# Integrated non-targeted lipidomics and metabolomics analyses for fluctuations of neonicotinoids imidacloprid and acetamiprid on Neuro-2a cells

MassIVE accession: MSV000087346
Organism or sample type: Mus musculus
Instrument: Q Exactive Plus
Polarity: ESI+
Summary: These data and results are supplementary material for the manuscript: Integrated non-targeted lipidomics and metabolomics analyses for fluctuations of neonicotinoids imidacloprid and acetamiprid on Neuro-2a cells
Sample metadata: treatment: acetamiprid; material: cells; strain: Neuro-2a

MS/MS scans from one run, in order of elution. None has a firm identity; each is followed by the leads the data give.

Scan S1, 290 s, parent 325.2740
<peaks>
95.0862; 31 = C7H11+
97.1017; 100 = C7H13+
98.9848; 65
109.1016; 41 = C8H13+
141.1275; 41 = C9H17O+
143.1068; 78 = C8H15O2+
233.8999; 36
261.8951; 66
307.2636; 33 = C20H35O2+
325.2730; 42 = C20H37O3+ precursor
</peaks>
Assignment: C20H37O3+; most likely C20H36O3 as [M+H]+. No structure assigned.

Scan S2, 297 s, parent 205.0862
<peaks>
57.0707; 7 = C4H9+
112.9670; 2
113.9639; 20
130.9774; 2
131.9743; 24
145.9899; 2
149.0233; 100 = C8H5O3+
150.0266; 8
154.9901; 18
190.0499; 3
</peaks>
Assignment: Likely Monobutyl phthalate, CCCCOC(=O)c1ccccc1C(=O)O or a close isomer (C12H14O4, [M+H-H2O]+). Likely class: Benzene and substituted derivatives.
Chance of each structure for C12H14O4 [M+H-H2O]+: Monobutyl phthalate, CCCCOC(=O)c1ccccc1C(=O)O 0.48; not listed 0.52

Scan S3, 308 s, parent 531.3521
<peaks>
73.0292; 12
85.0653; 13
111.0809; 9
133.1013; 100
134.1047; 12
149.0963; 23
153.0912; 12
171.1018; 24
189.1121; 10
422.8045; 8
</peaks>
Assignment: C31H48NO6+; most likely C31H44O6 as [M+NH4]+. No structure assigned. Likely class: Benzene and substituted derivatives. The selected precursor is its M+1 isotope peak.

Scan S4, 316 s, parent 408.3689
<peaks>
57.0708; 17 = C4H9+
71.0864; 20 = C5H11+
85.1018; 18 = C6H13+
89.0603; 100
97.1015; 3
107.0707; 6 = C4H11O3+
133.0862; 35
149.0235; 6
361.3286; 15
362.3311; 3
</peaks>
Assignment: Tentatively 2-[2-[2-(2-tetradecoxyethoxy)ethoxy]ethoxy]ethanol, CCCCCCCCCCCCCCOCCOCCOCCOCCO or a related isomer (C22H46O5, [M+NH4]+). Likely class: Organooxygen compounds.
Chance of each structure for C22H46O5 [M+NH4]+: 2-[2-[2-(2-tetradecoxyethoxy)ethoxy]ethoxy]ethanol, CCCCCCCCCCCCCCOCCOCCOCCOCCO 0.55; not listed 0.45

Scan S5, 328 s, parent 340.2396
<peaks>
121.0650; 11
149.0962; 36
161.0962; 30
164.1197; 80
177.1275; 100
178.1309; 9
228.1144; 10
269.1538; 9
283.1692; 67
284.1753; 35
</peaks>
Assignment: Small ions: 121.0650 C8H9O+. Candidate ion formulas, none certain: C21H30N3O+ (score 0.10, explains 79%).

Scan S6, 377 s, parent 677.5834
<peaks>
70.0659; 22 = C4H8N+
115.0870; 100 = C5H11N2O+
116.0710; 8 = C5H10NO2+
116.0903; 3
133.0971; 3
184.0736; 5
359.3056; 5 = C23H39N2O+
377.3164; 10 = C23H41N2O2+
378.2989; 6
395.3267; 5 = C23H43N2O3+
</peaks>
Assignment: C41H77N2O5+; most likely C41H76N2O5 as [M+H]+. No structure assigned. Likely class: Carboxylic acids and derivatives.
Chance of each structure for C41H76N2O5 [M+H]+: CCCCCCCCC=CCCCCCCCC(=O)OC(C=CCCCCCCCC)CCCCCCC(=O)NC(CCCN)C(=O)O 0.06; CCCCCCCCC=CCCCCCCCC(=O)OC(CCCCCC=CCCCCCCCC)CC(=O)NC(CCCN)C(=O)O (in silico) 0.05; not listed 0.89

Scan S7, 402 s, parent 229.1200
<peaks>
110.0718; 19 = C5H8N3+
130.1229; 21
146.0714; 21 = C8H8N3+
147.0666; 19 = C7H7N4+
148.0870; 27 = C8H10N3+
161.0824; 24 = C8H9N4+
187.0983; 56 = C10H11N4+
188.0928; 47 = C9H10N5+
202.1093; 25 = C10H12N5+
229.1198; 100 = C11H13N6+ precursor
</peaks>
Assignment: Ion formula probably C11H13N6+. The call may need more than this one scan.

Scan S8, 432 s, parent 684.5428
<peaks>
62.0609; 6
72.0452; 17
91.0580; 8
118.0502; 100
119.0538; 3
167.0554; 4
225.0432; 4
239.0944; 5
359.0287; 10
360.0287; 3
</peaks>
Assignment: Small ions: 118.0502 C4H8NO3+, 72.0452 C3H6NO+, 62.0609 C2H8NO+.

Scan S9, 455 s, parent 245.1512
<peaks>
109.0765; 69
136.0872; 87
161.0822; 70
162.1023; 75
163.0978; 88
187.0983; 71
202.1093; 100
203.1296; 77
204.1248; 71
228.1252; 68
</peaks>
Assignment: Precursor loses NH3 to 228.1252. Candidate ion formulas, none certain: C12H17N6+ (score 0.75, explains 95%). If C12H17N6+: fragments: 228.1252 C12H14N5+, 204.1248 C10H14N5+, 203.1296 C11H15N4+, 202.1093 C10H12N5+, 187.0983 C10H11N4+, 163.0978 C8H11N4+, 162.1023 C9H12N3+, 161.0822 C8H9N4+, 136.0872 C7H10N3+, 109.0765 C6H9N2+.

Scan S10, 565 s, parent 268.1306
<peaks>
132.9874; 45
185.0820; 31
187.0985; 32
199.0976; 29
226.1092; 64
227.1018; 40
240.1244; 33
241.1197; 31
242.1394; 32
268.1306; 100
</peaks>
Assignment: Precursor loses HCN to 241.1197.

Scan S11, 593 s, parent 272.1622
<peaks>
109.0765; 31 = C6H9N2+
110.0718; 47 = C5H8N3+
112.0876; 29 = C5H10N3+
135.0032; 41
136.0871; 37 = C7H10N3+
148.0869; 33 = C8H10N3+
163.0978; 42 = C8H11N4+
189.1138; 41 = C10H13N4+
230.1404; 41 = C12H16N5+
272.1616; 100 = C13H18N7+ precursor
</peaks>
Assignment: Ion formula probably C13H18N7+. Another ion of the same compound would help confirm this.

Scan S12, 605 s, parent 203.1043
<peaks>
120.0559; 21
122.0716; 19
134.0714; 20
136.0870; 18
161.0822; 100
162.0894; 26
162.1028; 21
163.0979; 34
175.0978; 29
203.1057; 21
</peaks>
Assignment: Small ions: 162.1028 C9H12N3+, 136.0870 C7H10N3+, 134.0714 C7H8N3+, 122.0716 C6H8N3+, 120.0559 C6H6N3+. Candidate ion formulas, none certain: C9H11N6+ (score 0.22, explains 72%).

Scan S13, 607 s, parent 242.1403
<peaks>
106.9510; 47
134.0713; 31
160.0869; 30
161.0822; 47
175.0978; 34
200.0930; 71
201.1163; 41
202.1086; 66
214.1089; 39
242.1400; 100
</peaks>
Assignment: Precursor loses C2H4 to 214.1089, C3H6 to 200.0930. Candidate ion formulas, none certain: C13H16N5+ (score 0.58, explains 84%). Top candidate: [M+H]+ of C13H15N5. If C13H16N5+: fragment formulas: 214.1089 C11H12N5+, 202.1086 C10H12N5+, 200.0930 C10H10N5+, 175.0978 C9H11N4+, 161.0822 C8H9N4+, 160.0869 C9H10N3+, 134.0713 C7H8N3+.

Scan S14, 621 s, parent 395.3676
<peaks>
90.9773; 49
95.0861; 54 = C7H11+
109.1016; 66 = C8H13+
135.1170; 57 = C10H15+
147.1170; 85 = C11H15+
149.1327; 44 = C11H17+
159.1171; 62 = C12H15+
161.1326; 95 = C12H17+
173.1327; 43 = C13H17+
395.3678; 100 = C29H47+ precursor
</peaks>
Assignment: Ion formula probably C29H47+. Likely class: Steroids and steroid derivatives.

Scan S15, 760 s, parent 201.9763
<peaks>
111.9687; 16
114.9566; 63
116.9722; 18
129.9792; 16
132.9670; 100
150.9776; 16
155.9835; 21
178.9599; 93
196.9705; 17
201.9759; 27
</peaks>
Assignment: Reads as inorganic or metal-containing ion.

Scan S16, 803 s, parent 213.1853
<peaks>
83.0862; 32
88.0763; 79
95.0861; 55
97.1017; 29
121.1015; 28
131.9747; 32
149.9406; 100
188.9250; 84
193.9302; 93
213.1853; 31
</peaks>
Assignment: Ion formula C13H25O2+; adduct and structure open.

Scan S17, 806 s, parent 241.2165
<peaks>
69.0707; 54 = C5H9+
81.0706; 44 = C6H9+
83.0862; 52 = C6H11+
95.0861; 51 = C7H11+
97.1019; 45 = C7H13+
121.1016; 35 = C9H13+
208.8829; 52
226.8939; 51
231.8996; 100
236.8762; 77
</peaks>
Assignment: Ion formula C15H29O2+; adduct and structure open.

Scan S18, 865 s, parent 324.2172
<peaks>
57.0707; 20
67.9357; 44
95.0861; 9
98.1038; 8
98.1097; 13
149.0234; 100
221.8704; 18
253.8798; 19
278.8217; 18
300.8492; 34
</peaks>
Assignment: C18H30NO4+; most likely C18H26O4 as [M+NH4]+. No structure assigned.
